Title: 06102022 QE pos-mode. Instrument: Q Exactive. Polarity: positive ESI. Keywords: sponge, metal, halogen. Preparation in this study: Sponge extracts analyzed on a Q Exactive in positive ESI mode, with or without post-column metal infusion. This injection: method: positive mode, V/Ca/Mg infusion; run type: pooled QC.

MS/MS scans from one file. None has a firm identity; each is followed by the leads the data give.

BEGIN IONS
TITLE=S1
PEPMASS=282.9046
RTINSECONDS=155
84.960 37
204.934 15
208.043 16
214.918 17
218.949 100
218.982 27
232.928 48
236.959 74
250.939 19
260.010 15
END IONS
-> Reads as inorganic or metal-containing ion. Estimated probability 0.80.

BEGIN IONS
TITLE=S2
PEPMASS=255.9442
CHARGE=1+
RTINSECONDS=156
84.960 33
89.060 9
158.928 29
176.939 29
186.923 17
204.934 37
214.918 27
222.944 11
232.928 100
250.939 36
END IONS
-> Reads as inorganic or metal-containing ion. Estimated probability 0.80.

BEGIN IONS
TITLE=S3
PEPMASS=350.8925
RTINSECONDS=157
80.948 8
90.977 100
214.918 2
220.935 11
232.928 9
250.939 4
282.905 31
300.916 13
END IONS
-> Reads as inorganic or metal-containing ion. Estimated probability 0.80.

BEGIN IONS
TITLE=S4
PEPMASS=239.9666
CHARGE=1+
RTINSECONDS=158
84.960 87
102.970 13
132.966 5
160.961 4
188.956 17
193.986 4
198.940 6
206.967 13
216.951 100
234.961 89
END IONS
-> Reads as inorganic or metal-containing ion. Estimated probability 0.80.

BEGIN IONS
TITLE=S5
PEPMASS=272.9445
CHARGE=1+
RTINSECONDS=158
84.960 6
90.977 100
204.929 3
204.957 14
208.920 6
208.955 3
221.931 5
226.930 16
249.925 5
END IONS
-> Reads as inorganic or metal-containing ion. Estimated probability 0.80.

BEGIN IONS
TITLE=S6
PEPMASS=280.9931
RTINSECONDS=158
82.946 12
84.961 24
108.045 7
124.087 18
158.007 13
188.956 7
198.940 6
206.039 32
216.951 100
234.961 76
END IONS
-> No confident formula. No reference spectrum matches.

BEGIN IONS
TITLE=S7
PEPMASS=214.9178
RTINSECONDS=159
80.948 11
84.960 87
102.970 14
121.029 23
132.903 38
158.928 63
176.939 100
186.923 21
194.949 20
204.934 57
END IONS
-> Reads as inorganic or metal-containing ion. Estimated probability 0.80.

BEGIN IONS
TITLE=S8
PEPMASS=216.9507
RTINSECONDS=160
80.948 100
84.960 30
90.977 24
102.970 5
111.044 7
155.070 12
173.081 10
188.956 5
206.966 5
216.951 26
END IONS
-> Reads as inorganic or metal-containing ion. Estimated probability 0.80.

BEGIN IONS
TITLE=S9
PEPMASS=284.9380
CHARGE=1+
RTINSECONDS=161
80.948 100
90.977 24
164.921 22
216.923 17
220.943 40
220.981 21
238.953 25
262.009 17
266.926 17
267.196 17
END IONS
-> Reads as inorganic or metal-containing ion. Estimated probability 0.80.

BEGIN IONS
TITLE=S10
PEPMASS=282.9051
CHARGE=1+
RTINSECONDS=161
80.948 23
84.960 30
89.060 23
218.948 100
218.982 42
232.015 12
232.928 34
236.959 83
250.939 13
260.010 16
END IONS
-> Reads as inorganic or metal-containing ion. Estimated probability 0.80.

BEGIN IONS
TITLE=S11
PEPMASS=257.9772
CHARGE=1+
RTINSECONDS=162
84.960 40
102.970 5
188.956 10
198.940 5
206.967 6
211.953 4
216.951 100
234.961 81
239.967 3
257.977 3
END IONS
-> Reads as inorganic or metal-containing ion. Estimated probability 0.80.

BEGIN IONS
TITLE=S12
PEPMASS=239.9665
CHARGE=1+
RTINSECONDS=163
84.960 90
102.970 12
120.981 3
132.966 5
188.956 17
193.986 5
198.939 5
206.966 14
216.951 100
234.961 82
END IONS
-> Reads as inorganic or metal-containing ion. Estimated probability 0.80.

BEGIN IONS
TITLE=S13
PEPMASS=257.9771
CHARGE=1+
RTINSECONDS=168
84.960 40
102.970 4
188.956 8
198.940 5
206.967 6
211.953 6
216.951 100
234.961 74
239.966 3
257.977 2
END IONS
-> Reads as inorganic or metal-containing ion. Estimated probability 0.80.

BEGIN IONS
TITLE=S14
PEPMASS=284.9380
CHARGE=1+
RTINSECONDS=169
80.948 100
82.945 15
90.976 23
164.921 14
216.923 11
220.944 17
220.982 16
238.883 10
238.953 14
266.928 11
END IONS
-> Reads as inorganic or metal-containing ion. Estimated probability 0.80.

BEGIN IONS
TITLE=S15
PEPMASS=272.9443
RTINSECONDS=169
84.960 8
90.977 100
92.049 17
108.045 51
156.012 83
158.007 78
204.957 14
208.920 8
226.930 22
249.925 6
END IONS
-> Reads as inorganic or metal-containing ion. This scan alone may not settle the call. Estimated probability 0.78.

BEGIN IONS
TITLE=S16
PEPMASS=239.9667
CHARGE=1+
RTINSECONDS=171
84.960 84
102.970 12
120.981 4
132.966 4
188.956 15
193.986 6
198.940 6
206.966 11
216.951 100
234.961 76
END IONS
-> Reads as inorganic or metal-containing ion. Estimated probability 0.80.

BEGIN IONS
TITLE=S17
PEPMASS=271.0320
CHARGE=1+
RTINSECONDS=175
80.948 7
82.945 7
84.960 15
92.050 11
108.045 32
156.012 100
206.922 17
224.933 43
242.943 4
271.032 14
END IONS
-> Low-mass fragments fit 108.045 C6H6NO+, 92.050 C6H6N+. No confident formula. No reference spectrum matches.

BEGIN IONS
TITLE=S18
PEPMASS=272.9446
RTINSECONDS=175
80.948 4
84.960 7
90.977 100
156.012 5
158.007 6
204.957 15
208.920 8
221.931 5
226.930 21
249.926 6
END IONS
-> Reads as inorganic or metal-containing ion. Estimated probability 0.80.

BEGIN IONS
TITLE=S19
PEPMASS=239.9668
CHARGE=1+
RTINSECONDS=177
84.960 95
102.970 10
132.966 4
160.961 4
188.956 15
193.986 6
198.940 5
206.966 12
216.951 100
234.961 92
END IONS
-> Reads as inorganic or metal-containing ion. Estimated probability 0.80.

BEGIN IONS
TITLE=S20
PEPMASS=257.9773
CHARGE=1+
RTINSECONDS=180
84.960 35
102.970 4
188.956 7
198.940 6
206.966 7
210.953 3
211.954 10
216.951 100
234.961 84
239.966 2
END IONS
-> Reads as inorganic or metal-containing ion. Estimated probability 0.80.

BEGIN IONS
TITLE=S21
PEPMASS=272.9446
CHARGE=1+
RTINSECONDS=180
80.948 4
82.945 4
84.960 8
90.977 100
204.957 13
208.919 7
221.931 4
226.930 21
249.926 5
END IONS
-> Reads as inorganic or metal-containing ion. Estimated probability 0.80.

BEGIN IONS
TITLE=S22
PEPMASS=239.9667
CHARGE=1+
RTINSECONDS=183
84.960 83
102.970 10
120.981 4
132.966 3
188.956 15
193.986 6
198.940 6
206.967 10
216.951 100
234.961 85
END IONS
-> Reads as inorganic or metal-containing ion. Estimated probability 0.80.

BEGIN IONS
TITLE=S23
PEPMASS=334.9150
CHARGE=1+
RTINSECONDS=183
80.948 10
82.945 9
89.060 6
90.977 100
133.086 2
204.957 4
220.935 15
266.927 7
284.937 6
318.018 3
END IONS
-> Reads as inorganic or metal-containing ion. Estimated probability 0.80.

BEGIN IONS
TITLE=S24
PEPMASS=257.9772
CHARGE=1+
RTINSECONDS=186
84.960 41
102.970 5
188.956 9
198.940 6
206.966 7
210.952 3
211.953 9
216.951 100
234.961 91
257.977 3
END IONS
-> Reads as inorganic or metal-containing ion. Estimated probability 0.80.

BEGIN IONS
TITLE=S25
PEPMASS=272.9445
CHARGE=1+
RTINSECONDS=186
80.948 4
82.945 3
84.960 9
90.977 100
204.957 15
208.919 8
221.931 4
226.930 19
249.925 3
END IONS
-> Reads as inorganic or metal-containing ion. Estimated probability 0.80.

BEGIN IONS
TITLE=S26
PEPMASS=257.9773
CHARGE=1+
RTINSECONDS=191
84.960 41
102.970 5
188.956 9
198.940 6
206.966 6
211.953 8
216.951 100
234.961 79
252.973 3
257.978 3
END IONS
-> Reads as inorganic or metal-containing ion. Estimated probability 0.80.

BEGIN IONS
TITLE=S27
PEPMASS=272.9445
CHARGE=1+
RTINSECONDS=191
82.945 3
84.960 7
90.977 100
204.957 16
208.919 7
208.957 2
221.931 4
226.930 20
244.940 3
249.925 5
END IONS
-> Reads as inorganic or metal-containing ion. Estimated probability 0.80.

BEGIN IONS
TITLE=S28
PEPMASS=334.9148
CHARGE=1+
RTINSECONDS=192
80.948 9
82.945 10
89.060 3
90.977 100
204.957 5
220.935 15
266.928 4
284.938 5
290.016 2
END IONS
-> Reads as inorganic or metal-containing ion. Estimated probability 0.80.

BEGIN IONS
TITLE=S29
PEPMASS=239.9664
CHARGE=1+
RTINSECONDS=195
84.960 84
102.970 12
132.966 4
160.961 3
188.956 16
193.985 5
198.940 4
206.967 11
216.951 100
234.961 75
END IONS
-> Reads as inorganic or metal-containing ion. Estimated probability 0.80.

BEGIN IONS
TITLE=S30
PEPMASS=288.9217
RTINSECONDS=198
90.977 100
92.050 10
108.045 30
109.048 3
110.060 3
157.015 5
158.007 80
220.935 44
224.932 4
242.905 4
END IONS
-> No confident formula. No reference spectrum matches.

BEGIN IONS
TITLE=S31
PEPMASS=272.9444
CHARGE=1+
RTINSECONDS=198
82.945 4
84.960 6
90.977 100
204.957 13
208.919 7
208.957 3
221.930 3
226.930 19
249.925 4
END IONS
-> Reads as inorganic or metal-containing ion. Estimated probability 0.80.

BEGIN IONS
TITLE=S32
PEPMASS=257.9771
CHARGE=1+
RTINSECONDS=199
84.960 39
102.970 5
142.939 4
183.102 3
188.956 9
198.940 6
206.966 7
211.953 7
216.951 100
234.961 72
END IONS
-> Reads as inorganic or metal-containing ion. Estimated probability 0.80.

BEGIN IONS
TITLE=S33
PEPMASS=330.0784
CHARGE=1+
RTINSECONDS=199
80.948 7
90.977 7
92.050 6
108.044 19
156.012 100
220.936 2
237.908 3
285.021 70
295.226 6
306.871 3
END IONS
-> Neutral losses: C2H7N to 285.021. Low-mass fragments fit 108.044 C6H6NO+, 92.050 C6H6N+. No confident formula. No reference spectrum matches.

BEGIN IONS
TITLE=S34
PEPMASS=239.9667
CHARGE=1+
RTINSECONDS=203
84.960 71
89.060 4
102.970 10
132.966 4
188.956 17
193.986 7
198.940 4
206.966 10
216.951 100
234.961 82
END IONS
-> Reads as inorganic or metal-containing ion. Estimated probability 0.80.
